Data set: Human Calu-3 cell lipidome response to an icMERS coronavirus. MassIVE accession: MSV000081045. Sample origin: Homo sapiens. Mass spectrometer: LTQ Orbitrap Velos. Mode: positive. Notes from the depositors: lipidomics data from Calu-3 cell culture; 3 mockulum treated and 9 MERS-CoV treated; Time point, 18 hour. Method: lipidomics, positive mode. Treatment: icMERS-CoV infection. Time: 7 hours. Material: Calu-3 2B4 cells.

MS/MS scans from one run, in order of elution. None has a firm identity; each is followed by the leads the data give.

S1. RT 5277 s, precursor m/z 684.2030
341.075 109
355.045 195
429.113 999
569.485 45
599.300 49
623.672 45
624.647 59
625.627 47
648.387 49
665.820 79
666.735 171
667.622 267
Reads as siloxane background ion. A better scan would help confirm this.

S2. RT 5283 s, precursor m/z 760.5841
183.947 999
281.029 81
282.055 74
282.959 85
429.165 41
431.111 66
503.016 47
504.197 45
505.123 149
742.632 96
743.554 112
Best ion formula, uncertain: C42H83NO8P+. A better scan would help confirm this. Much of the strong signal is not assigned to this ion.

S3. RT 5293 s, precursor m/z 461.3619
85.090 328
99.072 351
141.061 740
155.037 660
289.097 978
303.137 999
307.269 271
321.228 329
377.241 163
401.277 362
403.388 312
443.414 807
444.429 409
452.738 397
Best ion formula, uncertain: C29H49O4+. A better scan would help confirm this. Much of the strong signal is not assigned to this ion.

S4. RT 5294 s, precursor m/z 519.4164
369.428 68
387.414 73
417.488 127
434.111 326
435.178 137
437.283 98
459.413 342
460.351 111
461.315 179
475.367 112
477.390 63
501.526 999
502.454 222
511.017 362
Best ion formula, uncertain: C31H55N2O4+. A better scan would help confirm this.

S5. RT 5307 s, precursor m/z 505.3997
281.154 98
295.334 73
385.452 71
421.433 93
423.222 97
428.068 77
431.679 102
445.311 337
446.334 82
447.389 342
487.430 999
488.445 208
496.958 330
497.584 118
Best ion formula, uncertain: C30H53N2O4+. A better scan would help confirm this.

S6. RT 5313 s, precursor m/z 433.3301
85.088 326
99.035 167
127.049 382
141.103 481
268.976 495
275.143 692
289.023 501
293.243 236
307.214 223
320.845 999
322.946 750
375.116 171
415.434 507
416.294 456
Best ion formula, uncertain: C27H45O4+. A better scan would help confirm this. Much of the strong signal is not assigned to this ion.

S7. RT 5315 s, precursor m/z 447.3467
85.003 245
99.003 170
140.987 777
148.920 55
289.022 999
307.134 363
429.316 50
Best ion formula, uncertain: C28H47O4+. A better scan would help confirm this. Much of the strong signal is not assigned to this ion.

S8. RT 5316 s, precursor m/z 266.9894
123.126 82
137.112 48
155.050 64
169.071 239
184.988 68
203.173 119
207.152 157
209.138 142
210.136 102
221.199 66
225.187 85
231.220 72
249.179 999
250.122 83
Reads as inorganic or metal-containing ion. A better scan would help confirm this.

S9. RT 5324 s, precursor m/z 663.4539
439.203 119 C26H32O4P+
495.265 999 C30H40O4P+
551.328 710 C34H48O4P+
607.391 200 C38H56O4P+
Tentatively Tris(2,4-di-tert-butylphenyl)phosphate, CC(C)(C)c1ccc(OP(=O)(Oc2ccc(C(C)(C)C)cc2C(C)(C)C)Oc2ccc(C(C)(C)C)cc2C(C)(C)C)c(C(C)(C)C)c1 (C42H63O4P, [M+H]+). Class: Organic phosphoric acids and derivatives.
Chance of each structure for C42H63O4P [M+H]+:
  Tris(2,4-di-tert-butylphenyl)phosphate, CC(C)(C)c1ccc(OP(=O)(Oc2ccc(C(C)(C)C)cc2C(C)(C)C)Oc2ccc(C(C)(C)C)cc2C(C)(C)C)c(C(C)(C)C)c1, p=54%
  tris(3,5-ditert-butylphenyl) phosphate, CC(C)(C)c1cc(OP(=O)(Oc2cc(C(C)(C)C)cc(C(C)(C)C)c2)Oc2cc(C(C)(C)C)cc(C(C)(C)C)c2)cc(C(C)(C)C)c1, p=4%
  something else, p=42%

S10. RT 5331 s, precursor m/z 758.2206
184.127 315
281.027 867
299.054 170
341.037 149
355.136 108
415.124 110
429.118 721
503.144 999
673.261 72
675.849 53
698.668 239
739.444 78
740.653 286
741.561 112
Reads as siloxane background ion. A better scan would help confirm this.

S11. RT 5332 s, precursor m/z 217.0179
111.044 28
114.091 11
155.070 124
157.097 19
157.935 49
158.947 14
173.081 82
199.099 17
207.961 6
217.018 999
No formula scored well. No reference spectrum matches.

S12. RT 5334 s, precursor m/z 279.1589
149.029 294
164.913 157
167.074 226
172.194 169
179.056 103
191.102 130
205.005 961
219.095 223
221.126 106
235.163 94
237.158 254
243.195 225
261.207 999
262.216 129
Ion formula C16H23O4+; adduct and structure open. A better scan would help confirm this. Much of the strong signal is not assigned to this ion.

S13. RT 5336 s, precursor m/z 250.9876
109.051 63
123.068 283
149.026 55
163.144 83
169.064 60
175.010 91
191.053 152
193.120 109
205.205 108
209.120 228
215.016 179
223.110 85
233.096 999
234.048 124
Reads as inorganic or metal-containing ion. A better scan would help confirm this.

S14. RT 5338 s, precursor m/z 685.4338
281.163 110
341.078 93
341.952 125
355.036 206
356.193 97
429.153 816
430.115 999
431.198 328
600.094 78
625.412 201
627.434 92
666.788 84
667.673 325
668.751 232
Ion formula C42H63NaO4P+; adduct and structure open. This ion alone may not settle the call.

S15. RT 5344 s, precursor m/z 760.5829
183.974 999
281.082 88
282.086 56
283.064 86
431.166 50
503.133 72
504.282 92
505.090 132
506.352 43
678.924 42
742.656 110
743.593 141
Best ion formula, uncertain: C42H83NO8P+. A better scan would help confirm this. Much of the strong signal is not assigned to this ion.

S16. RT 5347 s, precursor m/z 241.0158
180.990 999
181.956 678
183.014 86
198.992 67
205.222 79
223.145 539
Reads as inorganic or metal-containing ion. A better scan would help confirm this.

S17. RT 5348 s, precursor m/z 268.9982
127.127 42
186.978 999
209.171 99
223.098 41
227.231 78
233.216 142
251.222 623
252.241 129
Reads as salt cluster ion (C6H9O6Na4+). A better scan would help confirm this.

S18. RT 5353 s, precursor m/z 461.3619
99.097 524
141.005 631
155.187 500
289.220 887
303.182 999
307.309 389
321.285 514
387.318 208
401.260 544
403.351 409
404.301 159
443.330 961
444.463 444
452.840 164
Best ion formula, uncertain: C29H49O4+. A better scan would help confirm this. Much of the strong signal is not assigned to this ion.

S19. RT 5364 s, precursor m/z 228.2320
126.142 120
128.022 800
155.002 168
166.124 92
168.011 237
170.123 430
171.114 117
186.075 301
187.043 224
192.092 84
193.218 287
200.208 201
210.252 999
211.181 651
Best ion formula, uncertain: C14H30NO+.

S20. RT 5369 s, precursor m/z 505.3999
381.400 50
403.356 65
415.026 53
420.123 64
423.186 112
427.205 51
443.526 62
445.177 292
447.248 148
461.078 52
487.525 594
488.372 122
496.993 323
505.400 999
Best ion formula, uncertain: C30H53N2O4+. A better scan would help confirm this. Much of the strong signal is not assigned to this ion.

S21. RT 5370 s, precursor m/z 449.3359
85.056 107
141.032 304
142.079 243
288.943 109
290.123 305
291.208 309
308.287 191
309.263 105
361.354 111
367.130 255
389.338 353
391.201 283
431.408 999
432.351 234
Best ion formula, uncertain: C26H45N2O4+. A better scan would help confirm this.

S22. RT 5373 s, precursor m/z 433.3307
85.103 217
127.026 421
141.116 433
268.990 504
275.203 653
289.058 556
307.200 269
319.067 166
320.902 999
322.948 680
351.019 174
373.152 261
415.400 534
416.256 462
Best ion formula, uncertain: C27H45O4+. A better scan would help confirm this. Much of the strong signal is not assigned to this ion.

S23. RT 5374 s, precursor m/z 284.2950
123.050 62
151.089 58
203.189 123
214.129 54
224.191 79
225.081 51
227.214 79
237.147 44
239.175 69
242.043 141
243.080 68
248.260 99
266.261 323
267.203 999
Best ion formula, uncertain: C18H38NO+.

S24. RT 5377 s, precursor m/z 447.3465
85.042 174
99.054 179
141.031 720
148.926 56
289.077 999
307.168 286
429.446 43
Best ion formula, uncertain: C28H47O4+. A better scan would help confirm this. Much of the strong signal is not assigned to this ion.

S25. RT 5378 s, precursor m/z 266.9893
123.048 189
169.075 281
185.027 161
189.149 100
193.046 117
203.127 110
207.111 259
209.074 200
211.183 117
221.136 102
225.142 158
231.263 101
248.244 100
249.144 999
Reads as inorganic or metal-containing ion. A better scan would help confirm this.

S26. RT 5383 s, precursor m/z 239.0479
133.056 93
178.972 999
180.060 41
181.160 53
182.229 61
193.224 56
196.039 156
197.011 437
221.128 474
Reads as inorganic or metal-containing ion. A better scan would help confirm this.

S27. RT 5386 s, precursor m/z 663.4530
439.203 132 C26H32O4P+
495.265 999 C30H40O4P+
551.328 721 C34H48O4P+
607.391 206 C38H56O4P+
Tentatively Tris(2,4-di-tert-butylphenyl)phosphate, CC(C)(C)c1ccc(OP(=O)(Oc2ccc(C(C)(C)C)cc2C(C)(C)C)Oc2ccc(C(C)(C)C)cc2C(C)(C)C)c(C(C)(C)C)c1 (C42H63O4P, [M+H]+). Class: Organic phosphoric acids and derivatives.
Chance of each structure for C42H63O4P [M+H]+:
  Tris(2,4-di-tert-butylphenyl)phosphate, CC(C)(C)c1ccc(OP(=O)(Oc2ccc(C(C)(C)C)cc2C(C)(C)C)Oc2ccc(C(C)(C)C)cc2C(C)(C)C)c(C(C)(C)C)c1, p=54%
  tris(3,5-ditert-butylphenyl) phosphate, CC(C)(C)c1cc(OP(=O)(Oc2cc(C(C)(C)C)cc(C(C)(C)C)c2)Oc2cc(C(C)(C)C)cc(C(C)(C)C)c2)cc(C(C)(C)C)c1, p=4%
  something else, p=42%

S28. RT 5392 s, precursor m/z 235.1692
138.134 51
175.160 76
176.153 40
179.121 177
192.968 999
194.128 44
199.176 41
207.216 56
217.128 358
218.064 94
Best ion formula, uncertain: C15H23O2+. A better scan would help confirm this. Much of the strong signal is not assigned to this ion.

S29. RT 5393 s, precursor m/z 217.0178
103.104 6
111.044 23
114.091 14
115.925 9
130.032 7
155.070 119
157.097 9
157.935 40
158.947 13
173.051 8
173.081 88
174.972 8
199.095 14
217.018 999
Fragments with one fitting formula: 111.044 C6H7O2+. No formula scored well. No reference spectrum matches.
